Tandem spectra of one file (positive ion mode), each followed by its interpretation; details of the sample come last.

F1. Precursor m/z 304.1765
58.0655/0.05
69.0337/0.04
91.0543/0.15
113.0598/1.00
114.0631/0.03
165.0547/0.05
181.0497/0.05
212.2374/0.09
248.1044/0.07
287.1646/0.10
Likely formula C14H22O6 ([M+NH4]+, ion C14H26NO6+). Eluted at 6.5 min.
Ranked candidates for C14H22O6 [M+NH4]+: C=C(C)C(=O)OCCOCCOCCOC(=O)C(=C)C 0.60 | something else 0.40
Annotated peaks: 91.0543: C7H7+ | 113.0598: C6H9O2+ loss of C8H17NO4 | 165.0547: C9H9O3+ loss of C5H17NO3

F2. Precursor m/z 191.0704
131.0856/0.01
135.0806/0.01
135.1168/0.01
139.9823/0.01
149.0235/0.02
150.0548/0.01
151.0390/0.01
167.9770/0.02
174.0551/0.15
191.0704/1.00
Best ion formula, uncertain: C11H11O3+. A better scan would help confirm this. Eluted at 6.3 min.

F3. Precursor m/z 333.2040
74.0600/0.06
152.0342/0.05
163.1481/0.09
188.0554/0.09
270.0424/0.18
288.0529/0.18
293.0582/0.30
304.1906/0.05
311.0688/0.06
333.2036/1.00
Best ion formula, uncertain: C18H30NaO4+. Eluted at 6.4 min.

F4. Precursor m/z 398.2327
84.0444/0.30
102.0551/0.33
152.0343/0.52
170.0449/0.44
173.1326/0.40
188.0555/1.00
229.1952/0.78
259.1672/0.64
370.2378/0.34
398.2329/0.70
Likely formula C24H31NO4 ([M+H]+, ion C24H32NO4+). Likely class: Pyrrolines. Eluted at 6.2 min.
Ranked candidates for C24H31NO4 [M+H]+: Altercrasin E, CC=CC1C=C2C=CC3CC(C)CCC3C2(C)C(=O)C12C(=O)NC(C(C)O)C2=O 0.15 | CC=CC=CC1C=CC2CC(C)C=CC2C1(C)C(O)=C1C(=O)NC(C(C)O)C1=O (in silico) 0.10 | something else 0.75
Annotated peaks: 84.0444: C4H6NO+ | 102.0551: C4H8NO2+ | 152.0343: C7H6NO3+ | 170.0449: C7H8NO4+ | 173.1326: C13H17+ | 229.1952: C17H25+ loss of C7H7NO4 | 370.2378: C23H32NO3+ loss of CO | 398.2329: C24H32NO4+ (precursor)

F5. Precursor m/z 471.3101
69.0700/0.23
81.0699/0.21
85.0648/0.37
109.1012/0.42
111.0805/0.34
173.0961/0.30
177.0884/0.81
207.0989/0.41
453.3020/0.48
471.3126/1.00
Best ion formula, uncertain: C29H43O5+. Eluted at 6.6 min.
Ranked candidates for C29H42O5 [M+H]+: Camphoratin G, C=C(CCC(C)C1CCC2C3=C(C(=O)CC21C)C1(C)CCC(=O)C(C)C1CC3O)C(C)C(=O)O 0.14 | something else 0.86
Annotated peaks: 69.0700: C5H9+ | 81.0699: C6H9+ | 85.0648: C5H9O+ | 109.1012: C8H13+ | 111.0805: C7H11O+ | 173.0961: C12H13O+ | 471.3126: C29H43O5+ (precursor)

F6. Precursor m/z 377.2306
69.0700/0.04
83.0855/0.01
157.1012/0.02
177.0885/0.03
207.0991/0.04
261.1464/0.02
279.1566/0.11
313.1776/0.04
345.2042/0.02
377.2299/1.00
Likely formula C20H34O5 ([M+Na]+, ion C20H34NaO5+). Eluted at 6.6 min.
Annotated peaks: 69.0700: C5H9+ | 83.0855: C6H11+ | 157.1012: C12H13+ | 177.0885: C9H14NaO2+ | 207.0991: C10H16NaO3+ loss of C10H18O2 | 261.1464: C14H22NaO3+ loss of C6H12O2 | 279.1566: C14H24NaO4+ loss of C6H10O | 345.2042: C19H30NaO4+ loss of CH4O | 377.2299: C20H34NaO5+ (precursor)

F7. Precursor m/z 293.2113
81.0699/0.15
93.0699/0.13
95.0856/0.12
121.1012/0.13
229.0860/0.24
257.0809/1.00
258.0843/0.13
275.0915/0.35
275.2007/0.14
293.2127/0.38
Ion formula C18H29O3+; adduct and structure open. Much of the strong signal is not assigned to this ion. Eluted at 6.5 min.

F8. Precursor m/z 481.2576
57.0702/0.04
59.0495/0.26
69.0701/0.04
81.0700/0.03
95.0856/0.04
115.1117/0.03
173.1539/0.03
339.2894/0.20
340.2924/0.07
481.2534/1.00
Likely formula C27H38O6 ([M+Na]+, ion C27H38NaO6+). This ion alone may not settle the call. Eluted at 6.5 min.
Annotated peaks: 57.0702: C4H9+ | 59.0495: C3H7O+ | 69.0701: C5H9+ | 81.0700: C6H9+ | 95.0856: C7H11+ | 115.1117: C7H15O+ | 173.1539: C10H21O2+ | 481.2534: C27H38NaO6+ (precursor)

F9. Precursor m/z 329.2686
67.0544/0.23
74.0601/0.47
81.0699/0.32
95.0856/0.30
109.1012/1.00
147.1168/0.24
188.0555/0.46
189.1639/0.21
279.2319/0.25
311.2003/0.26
Tentatively the lipid FA 19:1;O2 (C19H36O4, [M+H]+). Eluted at 6.5 min.
Annotated peaks: 67.0544: C5H7+ | 81.0699: C6H9+ | 95.0856: C7H11+ | 109.1012: C8H13+ | 147.1168: C11H15+ loss of C8H22O4 | 279.2319: C18H31O2+ loss of CH6O2

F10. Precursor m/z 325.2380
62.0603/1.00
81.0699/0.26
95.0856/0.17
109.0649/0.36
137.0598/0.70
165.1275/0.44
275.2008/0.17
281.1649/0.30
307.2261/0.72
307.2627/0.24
Likely formula C19H32O4 ([M+H]+, ion C19H33O4+). Eluted at 6.6 min.
Annotated peaks: 81.0699: C6H9+ | 95.0856: C7H11+ | 109.0649: C7H9O+ | 137.0598: C8H9O2+ loss of C11H24O2 | 165.1275: C11H17O+ loss of C8H16O3 | 275.2008: C18H27O2+ loss of CH6O2 | 307.2261: C19H31O3+ loss of H2O

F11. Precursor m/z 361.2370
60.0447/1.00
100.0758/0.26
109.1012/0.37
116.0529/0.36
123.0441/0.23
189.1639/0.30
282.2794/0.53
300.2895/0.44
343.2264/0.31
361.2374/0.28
Likely formula C22H32O4 ([M+H]+, ion C22H33O4+). Eluted at 6.4 min.
Ranked candidates for C22H32O4 [M+H]+: Guignardone Y, COC1CC(O)C2=C(CC3C(C(C)=CCC=C(C)C)CCC3(C)O2)C1=O 0.17 | something else 0.83
Annotated peaks: 109.1012: C8H13+ | 123.0441: C7H7O2+ | 189.1639: C14H21+ loss of C8H12O4 | 343.2264: C22H31O3+ loss of H2O | 361.2374: C22H33O4+ (precursor)

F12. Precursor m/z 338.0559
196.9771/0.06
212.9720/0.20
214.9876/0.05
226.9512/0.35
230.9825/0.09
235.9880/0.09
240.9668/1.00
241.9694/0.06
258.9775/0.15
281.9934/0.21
Likely inorganic or metal-containing ion. Eluted at 6.6 min.

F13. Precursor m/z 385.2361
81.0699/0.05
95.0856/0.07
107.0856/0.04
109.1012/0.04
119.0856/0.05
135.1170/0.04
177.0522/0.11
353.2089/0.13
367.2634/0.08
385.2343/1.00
Best ion formula, uncertain: C22H34NaO4+. Eluted at 6.3 min.
Annotated peaks: 81.0699: C6H9+ | 95.0856: C7H11+ | 107.0856: C8H11+ | 109.1012: C8H13+ | 119.0856: C9H11+ | 135.1170: C10H15+ | 177.0522: C8H10NaO3+ | 353.2089: C21H30NaO3+ loss of CH4O | 385.2343: C22H34NaO4+ (precursor)

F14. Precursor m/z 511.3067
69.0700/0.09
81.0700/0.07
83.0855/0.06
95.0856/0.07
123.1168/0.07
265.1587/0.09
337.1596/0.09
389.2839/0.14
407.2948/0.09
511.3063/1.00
Tentative formulas, best first: C31H43O6+ (score 0.79, explains 94%); C32H39N4O2+ (score 0.19, explains 100%). Assuming C31H43O6+: main product ions: 407.2948 C28H39O2+, 389.2839 C28H37O+, 265.1587 C19H21O+, 123.1168 C9H15+, 95.0856 C7H11+, 83.0855 C6H11+, 81.0700 C6H9+, 69.0700 C5H9+. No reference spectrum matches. Eluted at 6.2 min.

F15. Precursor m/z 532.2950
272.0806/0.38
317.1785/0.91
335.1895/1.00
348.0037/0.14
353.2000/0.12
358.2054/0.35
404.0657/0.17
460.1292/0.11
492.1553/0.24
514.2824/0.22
Tentative formulas, best first: C26H46NO8S+ (score 0.19, explains 61%). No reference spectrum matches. Eluted at 6.4 min.

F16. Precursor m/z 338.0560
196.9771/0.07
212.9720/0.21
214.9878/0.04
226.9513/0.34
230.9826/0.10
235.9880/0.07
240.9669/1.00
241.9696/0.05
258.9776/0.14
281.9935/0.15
Likely inorganic or metal-containing ion. Eluted at 6.2 min.

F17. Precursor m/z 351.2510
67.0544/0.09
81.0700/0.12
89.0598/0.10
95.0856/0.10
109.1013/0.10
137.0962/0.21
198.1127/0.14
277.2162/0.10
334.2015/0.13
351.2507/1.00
Fragments with one fitting formula: 137.0962 C9H13O+, 109.1013 C8H13+, 95.0856 C7H11+, 89.0598 C4H9O2+, 81.0700 C6H9+, 67.0544 C5H7+. No formula scored well. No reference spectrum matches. Eluted at 6.5 min.

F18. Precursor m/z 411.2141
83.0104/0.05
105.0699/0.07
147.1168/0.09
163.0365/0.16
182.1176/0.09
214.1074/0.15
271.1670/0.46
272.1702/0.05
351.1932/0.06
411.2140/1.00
Likely formula C23H32O5 ([M+Na]+, ion C23H32NaO5+). Eluted at 6.5 min.
Ranked candidates for C23H32O5 [M+Na]+: Tricycloalternarene b, CC(=O)OCC(C)=CCCC(C)C1=CCC2(C)OC3=C(CC12)C(=O)C(O)CC3 0.11 | something else 0.89
Annotated peaks: 83.0104: C2H4NaO2+ | 105.0699: C8H9+ | 147.1168: C11H15+ | 163.0365: C7H8NaO3+ | 271.1670: C16H24NaO2+ loss of C7H8O3 | 351.1932: C21H28NaO3+ loss of C2H4O2 | 411.2140: C23H32NaO5+ (precursor)

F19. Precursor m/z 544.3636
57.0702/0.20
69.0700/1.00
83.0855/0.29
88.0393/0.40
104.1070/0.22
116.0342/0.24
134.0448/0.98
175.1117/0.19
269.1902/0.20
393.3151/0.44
Best ion formula, uncertain: C32H50NO6+. This ion alone may not settle the call. Eluted at 6.6 min.
Annotated peaks: 57.0702: C4H9+ | 69.0700: C5H9+ | 83.0855: C6H11+ | 88.0393: C3H6NO2+ | 104.1070: C5H14NO+ | 116.0342: C4H6NO3+ | 134.0448: C4H8NO4+ | 175.1117: C12H15O+ | 269.1902: C19H25O+ | 393.3151: C28H41O+ loss of C4H9NO5

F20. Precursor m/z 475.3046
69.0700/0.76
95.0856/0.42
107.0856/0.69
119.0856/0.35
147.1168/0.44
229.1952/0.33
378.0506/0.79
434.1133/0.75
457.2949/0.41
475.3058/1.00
Ion formula C28H43O6+; adduct and structure open. Eluted at 6.5 min.
Annotated peaks: 69.0700: C5H9+ | 95.0856: C7H11+ | 107.0856: C8H11+ | 119.0856: C9H11+ | 147.1168: C11H15+ | 229.1952: C17H25+ | 457.2949: C28H41O5+ loss of H2O | 475.3058: C28H43O6+ (precursor)

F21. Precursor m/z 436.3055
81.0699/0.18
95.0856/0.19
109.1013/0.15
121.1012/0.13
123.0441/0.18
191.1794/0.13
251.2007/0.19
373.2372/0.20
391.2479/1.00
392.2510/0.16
Likely formula C25H38O5 ([M+NH4]+, ion C25H42NO5+). Eluted at 6.6 min.
Annotated peaks: 81.0699: C6H9+ | 95.0856: C7H11+ | 109.1013: C8H13+ | 121.1012: C9H13+ | 123.0441: C7H7O2+ | 191.1794: C14H23+ | 251.2007: C16H27O2+ loss of C9H15NO3 | 373.2372: C23H33O4+ loss of C2H9NO | 391.2479: C23H35O5+ loss of C2H7N

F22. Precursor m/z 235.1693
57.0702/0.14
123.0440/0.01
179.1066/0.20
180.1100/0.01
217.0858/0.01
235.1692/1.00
Likely 3,5-Ditert-butyl-4-hydroxybenzaldehyde, CC(C)(C)c1cc(C=O)cc(C(C)(C)C)c1O (C15H22O2, [M+H]+). Eluted at 6.5 min.
Ranked candidates for C15H22O2 [M+H]+: 3,5-Ditert-butyl-4-hydroxybenzaldehyde, CC(C)(C)c1cc(C=O)cc(C(C)(C)C)c1O 0.88 | 3,5-Di-tert-butylsalicylaldehyde, CC(C)(C)c1cc(C=O)c(O)c(C(C)(C)C)c1 0.06 | something else 0.06
Annotated peaks: 57.0702: C4H9+ loss of C11H14O2 | 123.0440: C7H7O2+ loss of C8H16 | 179.1066: C11H15O2+ loss of C4H8 | 235.1692: C15H23O2+ (precursor)

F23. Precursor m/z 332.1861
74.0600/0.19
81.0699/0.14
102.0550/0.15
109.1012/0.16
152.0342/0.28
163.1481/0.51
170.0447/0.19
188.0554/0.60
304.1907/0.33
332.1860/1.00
Ion formula C19H26NO4+; adduct and structure open. Eluted at 6.4 min.
Annotated peaks: 74.0600: C3H8NO+ | 81.0699: C6H9+ | 102.0550: C4H8NO2+ | 109.1012: C8H13+ | 152.0342: C7H6NO3+ loss of C12H20O | 163.1481: C12H19+ loss of C7H7NO4 | 170.0447: C7H8NO4+ loss of C12H18 | 304.1907: C18H26NO3+ loss of CO | 332.1860: C19H26NO4+ (precursor)

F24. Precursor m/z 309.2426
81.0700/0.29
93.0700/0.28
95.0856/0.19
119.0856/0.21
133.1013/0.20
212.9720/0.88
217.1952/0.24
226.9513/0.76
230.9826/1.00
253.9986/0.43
Ion formula C19H33O3+; adduct and structure open. Eluted at 6.2 min.

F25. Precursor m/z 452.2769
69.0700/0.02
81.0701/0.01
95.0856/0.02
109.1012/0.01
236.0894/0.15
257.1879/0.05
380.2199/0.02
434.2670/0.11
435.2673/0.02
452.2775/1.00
[M+Na]+ of C26H39NO4; a weak lead is Antibiotic PF 1052, CCC(C)C1C(=O)C(=C(O)C2C3C(C)CC(C)CC3C=CC2C2(C)OC2C)C(=O)N1C or something close to it. Eluted at 6.4 min.
Ranked candidates for C26H39NO4 [M+Na]+: Antibiotic PF 1052, CCC(C)C1C(=O)C(=C(O)C2C3C(C)CC(C)CC3C=CC2C2(C)OC2C)C(=O)N1C 0.52 | C=C(C(C)O)C1C=CC2CC(C)CC(C)C2C1C(O)=C1C(=O)C(C(C)CC)N(C)C1=O 0.04 | Trichobotrysin A, CCC(C)C1C(=O)C(=C(O)C2C3C(C)CCCC3C=C(C)C2C2(C)OC2C)C(=O)N1C 0.04 | something else 0.40
Annotated peaks: 69.0700: C5H9+ | 81.0701: C6H9+ | 95.0856: C7H11+ | 109.1012: C8H13+ | 236.0894: C10H15NNaO4+ | 257.1879: C16H26NaO+ loss of C10H13NO3 | 380.2199: C22H31NNaO3+ loss of C4H8O | 434.2670: C26H37NNaO3+ loss of H2O | 452.2775: C26H39NNaO4+ (precursor)

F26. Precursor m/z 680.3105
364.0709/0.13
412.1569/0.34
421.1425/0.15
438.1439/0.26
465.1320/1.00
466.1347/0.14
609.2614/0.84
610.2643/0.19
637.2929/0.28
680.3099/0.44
No formula scored well. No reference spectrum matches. Eluted at 6.4 min.

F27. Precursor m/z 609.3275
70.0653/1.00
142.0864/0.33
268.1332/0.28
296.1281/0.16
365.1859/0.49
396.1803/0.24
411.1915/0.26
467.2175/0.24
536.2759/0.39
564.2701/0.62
Precursor loses C2H7N to 564.2701. Fragments with one fitting formula: 142.0864 C7H12NO2+, 70.0653 C4H8N+. No formula scored well. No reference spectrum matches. Eluted at 6.2 min.

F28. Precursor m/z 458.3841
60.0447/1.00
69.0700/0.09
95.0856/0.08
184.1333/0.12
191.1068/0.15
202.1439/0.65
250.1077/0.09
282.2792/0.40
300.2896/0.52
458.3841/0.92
Tentatively the lipid Cer 26:0;O5 (C26H53NO6, [M+H-H2O]+). Eluted at 6.6 min.
Annotated peaks: 60.0447: C2H6NO+ | 69.0700: C5H9+ | 95.0856: C7H11+ | 184.1333: C10H18NO2+ | 191.1068: C12H15O2+ | 202.1439: C10H20NO3+ | 282.2792: C18H36NO+ loss of C8H16O4 | 300.2896: C18H38NO2+ loss of C8H14O3 | 458.3841: C26H52NO5+ (precursor)

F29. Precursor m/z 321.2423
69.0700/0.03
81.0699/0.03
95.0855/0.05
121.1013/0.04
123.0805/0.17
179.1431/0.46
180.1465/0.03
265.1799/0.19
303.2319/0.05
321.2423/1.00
Tentatively the lipid FA 20:4;O (C20H32O3, [M+H]+). Eluted at 6.6 min.
Annotated peaks: 69.0700: C5H9+ | 81.0699: C6H9+ | 95.0855: C7H11+ | 121.1013: C9H13+ | 123.0805: C8H11O+ loss of C12H22O2 | 179.1431: C12H19O+ loss of C8H14O2 | 265.1799: C16H25O3+ loss of C4H8 | 303.2319: C20H31O2+ loss of H2O | 321.2423: C20H33O3+ (precursor)

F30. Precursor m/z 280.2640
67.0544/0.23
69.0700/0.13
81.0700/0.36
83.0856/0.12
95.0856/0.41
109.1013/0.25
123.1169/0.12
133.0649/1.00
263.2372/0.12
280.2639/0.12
Ion formula C18H34NO+; adduct and structure open. A better scan would help confirm this. Eluted at 6.3 min.
Annotated peaks: 67.0544: C5H7+ | 69.0700: C5H9+ | 81.0700: C6H9+ loss of C12H25NO | 83.0856: C6H11+ loss of C12H23NO | 95.0856: C7H11+ loss of C11H23NO | 109.1013: C8H13+ loss of C10H21NO | 123.1169: C9H15+ loss of C9H19NO | 263.2372: C18H31O+ loss of NH3 | 280.2639: C18H34NO+ (precursor)

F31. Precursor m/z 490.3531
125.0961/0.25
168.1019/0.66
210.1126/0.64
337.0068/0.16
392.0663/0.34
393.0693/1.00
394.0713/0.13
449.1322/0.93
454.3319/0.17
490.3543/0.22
Best ion formula, uncertain: C29H48NO5+. The call may need more than this one scan. Much of the strong signal is not assigned to this ion. Eluted at 6.4 min.

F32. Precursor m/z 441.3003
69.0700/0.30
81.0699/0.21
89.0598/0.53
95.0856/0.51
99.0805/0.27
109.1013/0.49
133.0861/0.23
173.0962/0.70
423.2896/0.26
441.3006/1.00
Likely formula C28H40O4 ([M+H]+, ion C28H41O4+). Eluted at 6.5 min.
Annotated peaks: 69.0700: C5H9+ | 81.0699: C6H9+ | 95.0856: C7H11+ | 99.0805: C6H11O+ | 109.1013: C8H13+ | 173.0962: C12H13O+ | 423.2896: C28H39O3+ loss of H2O | 441.3006: C28H41O4+ (precursor)

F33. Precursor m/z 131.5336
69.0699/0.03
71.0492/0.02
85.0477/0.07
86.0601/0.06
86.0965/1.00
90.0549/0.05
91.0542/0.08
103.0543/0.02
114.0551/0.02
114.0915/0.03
No formula scored well. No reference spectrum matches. Eluted at 6.3 min.

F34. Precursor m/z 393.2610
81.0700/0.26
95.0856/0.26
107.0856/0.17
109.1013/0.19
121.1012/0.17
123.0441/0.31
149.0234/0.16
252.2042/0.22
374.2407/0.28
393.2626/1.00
Best ion formula, uncertain: C21H38NaO5+. A better scan would help confirm this. Eluted at 6.5 min.

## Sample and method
Organism or sample type: Alternaria
Mass spectrometer: Q Exactive
Preparation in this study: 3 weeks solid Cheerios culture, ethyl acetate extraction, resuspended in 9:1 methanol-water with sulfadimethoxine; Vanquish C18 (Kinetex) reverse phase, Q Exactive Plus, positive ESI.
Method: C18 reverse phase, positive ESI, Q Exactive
Material: fungal culture extract
Extract: ethyl acetate
Time: 3 weeks
Dataset: Chemical and Genetic Fungal Diversity
MassIVE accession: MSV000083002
